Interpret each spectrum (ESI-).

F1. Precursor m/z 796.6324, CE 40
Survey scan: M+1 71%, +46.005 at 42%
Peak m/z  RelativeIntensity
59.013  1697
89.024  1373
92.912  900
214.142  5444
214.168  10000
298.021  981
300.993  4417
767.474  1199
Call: Not annotated. Retention time: 9.6 min.

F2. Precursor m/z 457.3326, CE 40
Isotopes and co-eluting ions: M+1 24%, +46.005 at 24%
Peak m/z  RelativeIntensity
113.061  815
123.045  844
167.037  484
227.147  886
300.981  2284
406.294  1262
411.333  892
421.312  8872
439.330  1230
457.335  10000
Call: Unassigned. Retention time: 9.6 min.

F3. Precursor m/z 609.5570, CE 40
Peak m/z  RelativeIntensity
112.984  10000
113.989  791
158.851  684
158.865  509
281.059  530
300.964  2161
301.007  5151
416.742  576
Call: Reads as inorganic or metal-containing ion. Confidence 0.80. The spectrum may be mixed. Retention time: 9.6 min.

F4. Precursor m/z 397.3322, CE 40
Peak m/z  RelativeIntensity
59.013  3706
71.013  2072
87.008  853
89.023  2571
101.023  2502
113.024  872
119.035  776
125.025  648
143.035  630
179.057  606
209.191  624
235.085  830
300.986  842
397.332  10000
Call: Candidate ion formulas, none certain: C24H45O4- (50% of fragment height). Top candidate: [M-H]- of C24H46O4. Under C24H45O4-: peaks explained: 143.035 C6H7O4-, 119.035 C4H7O4-, 113.024 C5H5O3-, 101.023 C4H5O3-, 89.023 C3H5O3-, 87.008 C3H3O3-, 71.013 C3H3O2-, 59.013 C2H3O2-. The spectrum may be mixed. Retention time: 9.7 min.

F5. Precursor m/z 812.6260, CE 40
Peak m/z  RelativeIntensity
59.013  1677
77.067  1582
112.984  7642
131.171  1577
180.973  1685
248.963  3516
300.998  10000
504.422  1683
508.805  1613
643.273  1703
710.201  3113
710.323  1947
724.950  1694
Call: Tentative composition C46H86NO10-. Much of the strong signal is not assigned to this ion. The spectrum may be mixed. Retention time: 9.7 min.

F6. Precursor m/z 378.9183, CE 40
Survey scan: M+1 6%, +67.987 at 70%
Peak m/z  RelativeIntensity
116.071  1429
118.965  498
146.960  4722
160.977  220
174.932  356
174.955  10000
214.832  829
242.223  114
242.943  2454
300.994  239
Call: Reads as inorganic or metal-containing ion. Confidence 0.80. Retention time: 9.7 min.

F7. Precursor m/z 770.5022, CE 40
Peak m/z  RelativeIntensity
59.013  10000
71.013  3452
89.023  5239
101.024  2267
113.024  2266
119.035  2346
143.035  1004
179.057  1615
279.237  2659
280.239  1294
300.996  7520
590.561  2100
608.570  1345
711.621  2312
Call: Tentative composition C42H74O10P-. The spectrum may be mixed. Retention time: 9.7 min.

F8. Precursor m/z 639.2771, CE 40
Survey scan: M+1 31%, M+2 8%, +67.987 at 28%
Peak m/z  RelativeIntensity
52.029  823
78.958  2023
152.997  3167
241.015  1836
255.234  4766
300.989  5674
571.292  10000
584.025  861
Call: Composition C26H49NaO14P-; not identified further. This ion alone may not settle the call. Retention time: 9.7 min.

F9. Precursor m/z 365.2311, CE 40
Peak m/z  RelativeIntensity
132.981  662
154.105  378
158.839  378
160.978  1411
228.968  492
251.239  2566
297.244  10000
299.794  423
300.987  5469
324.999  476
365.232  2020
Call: Tentative composition C19H34NaO5-. This ion alone may not settle the call. The spectrum may be mixed. Retention time: 9.7 min.

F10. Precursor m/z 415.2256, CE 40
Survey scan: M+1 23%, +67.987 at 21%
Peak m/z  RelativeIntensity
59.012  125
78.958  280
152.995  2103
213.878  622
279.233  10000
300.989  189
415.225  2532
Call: Tentative composition C21H36O6P-. This ion alone may not settle the call. Retention time: 9.7 min.

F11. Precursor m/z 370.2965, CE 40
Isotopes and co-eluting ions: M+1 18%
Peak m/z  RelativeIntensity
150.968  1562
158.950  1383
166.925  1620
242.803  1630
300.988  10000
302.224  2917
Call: Tentative composition C21H40NO4-. Much of the strong signal is not assigned to this ion. Retention time: 9.7 min.

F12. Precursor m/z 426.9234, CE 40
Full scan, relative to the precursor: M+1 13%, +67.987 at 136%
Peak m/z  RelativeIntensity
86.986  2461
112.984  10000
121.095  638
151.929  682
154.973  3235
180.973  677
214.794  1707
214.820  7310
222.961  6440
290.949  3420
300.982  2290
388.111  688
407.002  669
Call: Reads as inorganic or metal-containing ion. Confidence 0.80. Retention time: 9.7 min.

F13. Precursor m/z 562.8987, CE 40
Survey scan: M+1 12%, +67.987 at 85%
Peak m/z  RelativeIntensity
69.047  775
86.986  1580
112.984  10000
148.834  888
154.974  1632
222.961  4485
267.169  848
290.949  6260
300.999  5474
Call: Reads as inorganic or metal-containing ion. Confidence 0.80. Retention time: 9.8 min.

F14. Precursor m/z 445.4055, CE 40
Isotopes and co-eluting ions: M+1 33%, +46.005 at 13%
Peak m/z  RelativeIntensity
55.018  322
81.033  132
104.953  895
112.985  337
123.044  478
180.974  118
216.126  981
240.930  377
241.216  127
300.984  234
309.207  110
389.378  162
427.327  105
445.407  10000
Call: No annotation. Retention time: 9.8 min.

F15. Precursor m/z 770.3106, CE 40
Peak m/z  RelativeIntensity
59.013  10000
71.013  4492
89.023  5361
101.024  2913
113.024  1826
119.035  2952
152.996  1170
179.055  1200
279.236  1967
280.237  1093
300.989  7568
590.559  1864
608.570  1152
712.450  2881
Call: Unknown. The spectrum may be mixed. Retention time: 9.8 min.

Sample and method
Organism or sample type: Triticum aestivum
MS platform: Thermo Q Exactive HF-X Orbitrap
Strain: Zhengmai 7698
Extract: 80% methanol
Method: negative polarity, C18
Material: grain
Run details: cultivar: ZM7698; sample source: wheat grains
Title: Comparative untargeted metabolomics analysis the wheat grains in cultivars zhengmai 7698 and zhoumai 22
